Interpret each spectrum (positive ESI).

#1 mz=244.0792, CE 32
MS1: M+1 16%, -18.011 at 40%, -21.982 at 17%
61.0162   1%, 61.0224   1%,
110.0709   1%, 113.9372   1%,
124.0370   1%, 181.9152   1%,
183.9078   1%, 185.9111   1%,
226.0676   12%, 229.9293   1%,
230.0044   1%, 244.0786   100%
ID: C8H15NNaO6+; most likely C8H15NO6 as [M+Na]+. No structure assigned. RT 335 s.

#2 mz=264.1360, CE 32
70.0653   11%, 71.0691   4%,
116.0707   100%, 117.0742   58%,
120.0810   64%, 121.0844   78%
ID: Low-mass fragments fit 120.0810 C8H10N+, 116.0707 C5H10NO2+, 70.0653 C4H8N+. No formula scored well. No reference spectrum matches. The spectrum may be mixed. RT 350 s.

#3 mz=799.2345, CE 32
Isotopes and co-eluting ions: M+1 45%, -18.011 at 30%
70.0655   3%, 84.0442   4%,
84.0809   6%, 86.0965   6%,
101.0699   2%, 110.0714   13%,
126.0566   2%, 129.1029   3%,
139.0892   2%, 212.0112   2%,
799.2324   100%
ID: Low-mass fragments fit 129.1029 C6H13N2O+, 110.0714 C5H8N3+, 86.0965 C5H12N+, 84.0809 C5H10N+, 84.0442 C4H6NO+, 70.0655 C4H8N+. No formula scored well. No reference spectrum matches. RT 353 s.

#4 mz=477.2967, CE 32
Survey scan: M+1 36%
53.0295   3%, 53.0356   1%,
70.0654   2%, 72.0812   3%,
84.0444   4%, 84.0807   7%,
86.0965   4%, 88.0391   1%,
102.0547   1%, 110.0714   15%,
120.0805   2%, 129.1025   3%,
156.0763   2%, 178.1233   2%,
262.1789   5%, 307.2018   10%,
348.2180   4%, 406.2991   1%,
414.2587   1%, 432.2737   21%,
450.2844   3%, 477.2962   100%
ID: Low-mass fragments fit 156.0763 C6H10N3O2+, 129.1025 C6H13N2O+, 120.0805 C8H10N+, 110.0714 C5H8N3+, 102.0547 C4H8NO2+, 88.0391 C3H6NO2+, 86.0965 C5H12N+, 84.0807 C5H10N+, 84.0444 C4H6NO+, 72.0812 C4H10N+, 70.0654 C4H8N+. No formula scored well. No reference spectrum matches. RT 340 s.

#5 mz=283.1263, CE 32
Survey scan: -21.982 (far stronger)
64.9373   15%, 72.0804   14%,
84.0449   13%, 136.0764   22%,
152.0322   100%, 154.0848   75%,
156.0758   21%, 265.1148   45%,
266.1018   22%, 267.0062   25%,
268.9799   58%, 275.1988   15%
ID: Precursor loses H2O to 265.1148, C5H7NO3 to 154.0848. Low-mass fragments fit 84.0449 C4H6NO+, 72.0804 C4H10N+. No formula scored well. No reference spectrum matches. RT 318 s.

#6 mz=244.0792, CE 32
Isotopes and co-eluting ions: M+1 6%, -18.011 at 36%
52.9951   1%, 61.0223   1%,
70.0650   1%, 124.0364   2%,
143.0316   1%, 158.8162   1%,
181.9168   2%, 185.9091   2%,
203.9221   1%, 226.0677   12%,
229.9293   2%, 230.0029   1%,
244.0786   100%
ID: Composition C8H15NNaO6+; not identified further. This scan alone may not settle the call. RT 351 s.

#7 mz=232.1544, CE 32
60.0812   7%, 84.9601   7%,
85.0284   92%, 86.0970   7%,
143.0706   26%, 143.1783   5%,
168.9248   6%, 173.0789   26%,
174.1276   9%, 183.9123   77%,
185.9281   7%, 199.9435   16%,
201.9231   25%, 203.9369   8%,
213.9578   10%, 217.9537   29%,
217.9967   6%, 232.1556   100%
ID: Tentative composition C11H22NO4+. This spectrum alone may not be enough to confirm it. The spectrum may be mixed. RT 321 s.

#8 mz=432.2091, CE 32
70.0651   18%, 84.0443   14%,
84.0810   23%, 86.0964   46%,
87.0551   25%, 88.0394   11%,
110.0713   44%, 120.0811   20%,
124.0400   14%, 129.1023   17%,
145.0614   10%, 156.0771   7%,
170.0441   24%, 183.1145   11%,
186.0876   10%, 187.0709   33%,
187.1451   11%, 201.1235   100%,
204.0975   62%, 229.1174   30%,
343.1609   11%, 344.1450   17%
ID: Low-mass fragments fit 156.0771 C6H10N3O2+, 145.0614 C5H9N2O3+, 129.1023 C6H13N2O+, 124.0400 C6H6NO2+, 120.0811 C8H10N+, 110.0713 C5H8N3+, 88.0394 C3H6NO2+, 87.0551 C3H7N2O+, 86.0964 C5H12N+, 84.0810 C5H10N+, 84.0443 C4H6NO+, 70.0651 C4H8N+. No formula scored well. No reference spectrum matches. The spectrum may be mixed. RT 313 s.

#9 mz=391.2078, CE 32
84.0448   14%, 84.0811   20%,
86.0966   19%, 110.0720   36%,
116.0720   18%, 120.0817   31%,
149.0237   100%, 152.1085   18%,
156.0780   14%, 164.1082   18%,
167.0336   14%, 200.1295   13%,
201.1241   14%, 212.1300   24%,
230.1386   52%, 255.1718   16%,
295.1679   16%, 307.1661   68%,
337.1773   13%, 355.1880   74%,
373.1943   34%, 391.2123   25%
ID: Precursor loses 2 H2O to 355.1880. Low-mass fragments fit 86.0966 C5H12N+, 84.0811 C5H10N+, 84.0448 C4H6NO+. No formula scored well. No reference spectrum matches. The spectrum may be mixed. RT 325 s.

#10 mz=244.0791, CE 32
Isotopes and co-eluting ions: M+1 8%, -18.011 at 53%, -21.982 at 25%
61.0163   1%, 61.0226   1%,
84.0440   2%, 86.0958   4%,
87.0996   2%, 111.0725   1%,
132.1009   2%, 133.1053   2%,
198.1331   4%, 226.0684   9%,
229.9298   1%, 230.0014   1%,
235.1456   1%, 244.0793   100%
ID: C8H15NNaO6+; most likely C8H15NO6 as [M+Na]+. No structure assigned. RT 330 s.

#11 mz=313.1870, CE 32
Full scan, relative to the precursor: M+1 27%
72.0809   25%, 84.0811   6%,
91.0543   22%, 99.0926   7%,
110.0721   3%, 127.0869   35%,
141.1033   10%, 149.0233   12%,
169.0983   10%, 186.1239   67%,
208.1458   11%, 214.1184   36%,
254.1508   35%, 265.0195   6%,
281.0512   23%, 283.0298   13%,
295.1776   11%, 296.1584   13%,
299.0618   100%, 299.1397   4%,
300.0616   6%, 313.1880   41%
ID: Precursor loses H2O to 295.1776. Low-mass fragments fit 127.0869 C6H11N2O+, 91.0543 C7H7+, 84.0811 C5H10N+, 72.0809 C4H10N+. No formula scored well. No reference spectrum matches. RT 334 s.

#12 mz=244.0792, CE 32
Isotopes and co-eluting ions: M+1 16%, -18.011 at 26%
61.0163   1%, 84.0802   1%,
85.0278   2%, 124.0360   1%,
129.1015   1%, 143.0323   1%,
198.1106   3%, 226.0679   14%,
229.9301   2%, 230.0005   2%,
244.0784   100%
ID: Tentatively N-Acetyl-D-Mannosamine, CC(=O)NC(C=O)C(O)C(O)C(O)CO (C8H15NO6, [M+Na]+). Likely class: Organooxygen compounds. RT 312 s.
Assigned peaks: 84.0802: C5H10N+ | 85.0278: C4H5O2+ | 143.0323: C4H8NaO4+ | 226.0679: C8H13NNaO5+ loss of H2O | 244.0784: precursor
Ranked candidates for C8H15NO6 [M+Na]+: 64% N-Acetyl-D-Mannosamine, CC(=O)NC(C=O)C(O)C(O)C(O)CO | 7% N-acetylglucosamine, CC(=O)NC1C(O)OC(CO)C(O)C1O | 29% not listed

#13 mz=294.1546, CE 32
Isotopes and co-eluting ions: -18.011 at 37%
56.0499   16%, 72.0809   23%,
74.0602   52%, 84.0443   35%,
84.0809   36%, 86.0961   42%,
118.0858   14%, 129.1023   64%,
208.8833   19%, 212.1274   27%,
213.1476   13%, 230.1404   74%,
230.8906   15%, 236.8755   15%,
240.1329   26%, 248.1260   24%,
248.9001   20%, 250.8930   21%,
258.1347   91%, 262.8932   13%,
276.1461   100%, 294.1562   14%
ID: C12H24NO7+; most likely C12H23NO7 as [M+H]+. No structure assigned. RT 320 s.

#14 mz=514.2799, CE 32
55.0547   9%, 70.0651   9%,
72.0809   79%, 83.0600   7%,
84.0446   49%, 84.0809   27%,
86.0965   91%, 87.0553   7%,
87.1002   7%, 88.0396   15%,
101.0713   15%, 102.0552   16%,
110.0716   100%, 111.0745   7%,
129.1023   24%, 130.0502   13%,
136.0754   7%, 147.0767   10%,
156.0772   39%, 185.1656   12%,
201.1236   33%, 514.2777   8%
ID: Low-mass fragments fit 156.0772 C6H10N3O2+, 147.0767 C5H11N2O3+, 136.0754 C8H10NO+, 130.0502 C5H8NO3+, 129.1023 C6H13N2O+, 110.0716 C5H8N3+, 102.0552 C4H8NO2+, 101.0713 C4H9N2O+, 88.0396 C3H6NO2+, 87.0553 C3H7N2O+, 86.0965 C5H12N+, 84.0809 C5H10N+, 84.0446 C4H6NO+, 83.0600 C4H7N2+, 72.0809 C4H10N+, 70.0651 C4H8N+, 55.0547 C4H7+. No formula scored well. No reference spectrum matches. The spectrum may be mixed. RT 344 s.

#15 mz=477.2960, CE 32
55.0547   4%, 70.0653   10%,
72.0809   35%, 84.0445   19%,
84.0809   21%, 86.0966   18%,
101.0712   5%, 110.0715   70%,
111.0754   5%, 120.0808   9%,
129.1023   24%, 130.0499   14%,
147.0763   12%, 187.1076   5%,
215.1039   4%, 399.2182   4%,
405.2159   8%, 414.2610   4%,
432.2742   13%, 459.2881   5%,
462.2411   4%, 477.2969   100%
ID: Low-mass fragments fit 147.0763 C5H11N2O3+, 130.0499 C5H8NO3+, 129.1023 C6H13N2O+, 120.0808 C8H10N+, 110.0715 C5H8N3+, 101.0712 C4H9N2O+, 86.0966 C5H12N+, 84.0809 C5H10N+, 84.0445 C4H6NO+, 72.0809 C4H10N+, 70.0653 C4H8N+, 55.0547 C4H7+. No formula scored well. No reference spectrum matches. The spectrum may be mixed. RT 322 s.

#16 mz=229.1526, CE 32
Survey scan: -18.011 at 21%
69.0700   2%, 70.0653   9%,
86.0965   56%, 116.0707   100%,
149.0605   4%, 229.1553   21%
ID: Low-mass fragments fit 86.0965 C5H12N+. No formula scored well. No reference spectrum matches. RT 333 s.

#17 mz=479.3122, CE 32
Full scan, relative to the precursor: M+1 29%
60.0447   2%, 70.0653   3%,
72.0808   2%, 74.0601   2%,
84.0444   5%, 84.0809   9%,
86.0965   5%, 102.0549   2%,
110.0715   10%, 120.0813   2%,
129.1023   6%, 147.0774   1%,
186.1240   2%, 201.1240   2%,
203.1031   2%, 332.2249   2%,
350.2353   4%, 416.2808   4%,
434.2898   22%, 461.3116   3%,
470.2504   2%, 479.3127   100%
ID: Low-mass fragments fit 129.1023 C6H13N2O+, 120.0813 C8H10N+, 110.0715 C5H8N3+, 102.0549 C4H8NO2+, 86.0965 C5H12N+, 84.0809 C5H10N+, 84.0444 C4H6NO+, 74.0601 C3H8NO+, 72.0808 C4H10N+, 70.0653 C4H8N+, 60.0447 C2H6NO+. No formula scored well. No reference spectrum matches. RT 337 s.

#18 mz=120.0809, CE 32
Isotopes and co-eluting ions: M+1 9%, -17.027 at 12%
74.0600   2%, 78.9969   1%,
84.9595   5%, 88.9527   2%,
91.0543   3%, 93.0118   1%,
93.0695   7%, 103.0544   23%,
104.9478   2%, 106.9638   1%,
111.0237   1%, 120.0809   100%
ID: Composition C8H10N+; not identified further. This scan alone may not settle the call. RT 336 s.
Assigned peaks: 91.0543: C7H7+ loss of CH3N | 93.0695: C7H9+ loss of HCN | 103.0544: C8H7+ loss of NH3 | 120.0809: precursor

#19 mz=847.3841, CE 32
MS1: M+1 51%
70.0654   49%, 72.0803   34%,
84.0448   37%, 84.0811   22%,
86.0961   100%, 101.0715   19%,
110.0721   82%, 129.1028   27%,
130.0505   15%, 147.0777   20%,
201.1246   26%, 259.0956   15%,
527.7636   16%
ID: Low-mass fragments fit 130.0505 C5H8NO3+, 129.1028 C6H13N2O+, 101.0715 C4H9N2O+, 86.0961 C5H12N+, 84.0811 C5H10N+, 84.0448 C4H6NO+, 72.0803 C4H10N+, 70.0654 C4H8N+. No formula scored well. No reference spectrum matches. RT 319 s.

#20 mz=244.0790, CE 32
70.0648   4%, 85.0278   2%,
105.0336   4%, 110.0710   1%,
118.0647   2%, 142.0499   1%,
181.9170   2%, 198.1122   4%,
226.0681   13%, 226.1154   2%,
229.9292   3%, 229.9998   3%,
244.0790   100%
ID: C8H15NNaO6+; most likely C8H15NO6 as [M+Na]+. No structure assigned. Likely class: Organooxygen compounds. This scan alone may not settle the call. RT 327 s.
Assigned peaks: 70.0648: C4H8N+ | 85.0278: C4H5O2+ | 105.0336: C7H5O+ | 118.0647: C8H8N+ | 142.0499: C6H8NO3+ | 226.0681: C8H13NNaO5+ loss of H2O | 244.0790: precursor

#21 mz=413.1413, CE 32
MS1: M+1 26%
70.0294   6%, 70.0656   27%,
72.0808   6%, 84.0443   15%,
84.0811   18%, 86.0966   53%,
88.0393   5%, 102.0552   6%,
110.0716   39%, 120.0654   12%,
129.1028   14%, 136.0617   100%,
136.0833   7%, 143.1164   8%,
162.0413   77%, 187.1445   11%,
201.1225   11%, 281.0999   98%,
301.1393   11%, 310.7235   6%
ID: Likely N6-Threonylcarbamoyladenosine, CC(O)C(NC(=O)Nc1ncnc2c1ncn2C1OC(CO)C(O)C1O)C(=O)O (C15H20N6O8, [M+H]+). Likely class: Purine nucleosides. RT 346 s.
Assigned peaks: 70.0294: C3H4NO+ | 70.0656: C4H8N+ | 72.0808: C4H10N+ | 84.0443: C4H6NO+ | 84.0811: C5H10N+ | 86.0966: C5H12N+ | 88.0393: C3H6NO2+ | 102.0552: C4H8NO2+ | 110.0716: C5H8N3+ | 120.0654: C4H10NO3+ | 129.1028: C6H13N2O+ | 136.0617: C5H6N5+ protonated adenine | 162.0413: C6H4N5O+ | 281.0999: C10H13N6O4+ | 301.1393: C13H21N2O6+
Ranked candidates for C15H20N6O8 [M+H]+: 72% N6-Threonylcarbamoyladenosine, CC(O)C(NC(=O)Nc1ncnc2c1ncn2C1OC(CO)C(O)C1O)C(=O)O | 3% CC(O)C(NC(=O)Nc1ncnc2nc[nH]c12)C(=O)OC1OC(CO)C(O)C1O | 25% not listed

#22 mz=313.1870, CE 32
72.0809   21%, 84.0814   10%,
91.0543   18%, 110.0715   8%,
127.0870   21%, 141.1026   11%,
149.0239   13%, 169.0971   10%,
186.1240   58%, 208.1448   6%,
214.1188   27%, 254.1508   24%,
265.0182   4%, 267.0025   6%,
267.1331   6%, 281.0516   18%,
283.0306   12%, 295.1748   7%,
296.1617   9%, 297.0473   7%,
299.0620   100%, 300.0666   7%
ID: Low-mass fragments fit 169.0971 C8H13N2O2+, 141.1026 C7H13N2O+, 127.0870 C6H11N2O+, 110.0715 C5H8N3+, 91.0543 C7H7+, 84.0814 C5H10N+, 72.0809 C4H10N+. No formula scored well. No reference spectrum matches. The spectrum may be mixed. RT 339 s.

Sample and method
Species: Homo sapiens
Acquired on: Thermo Q Exactive HF-X Orbitrap
Sample: material: seminal plasma; birth outcome: Not-live birth; clinical group: low semen quality; chromatography: Reversed phase; Acquity UPLC HSS T3 C18 (100 x 2.1mm, 1.8um); seminal quality: LSQ
Data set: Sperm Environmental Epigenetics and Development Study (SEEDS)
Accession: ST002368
